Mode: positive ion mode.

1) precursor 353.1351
144.102:100[C7H14NO2+] 182.045:9[C8H8NO4+] 217.134:6[C13H17N2O+] 245.129:5[C14H17N2O2+] 289.119:5[C15H17N2O4+] 291.135:6[C15H19N2O4+] 307.129:5[C15H19N2O5+] 317.114:10[C16H17N2O5+] 335.124:9[C16H19N2O6+] 353.135:54[C16H21N2O7+ precursor]
Likely formula C16H20N2O7 ([M+H]+, ion C16H21N2O7+). Observed at 216 s.

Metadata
Organism or sample type: Mucilaginibacter sp. YR332
Acquired on: Q Exactive
Material: culture supernatant
Strain: Mucilaginibacter sp. YR332
Extract: methanol-water (1:1)
Method: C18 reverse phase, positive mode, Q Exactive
Medium: R2A
Study: Populus trees 153 microbial isolates
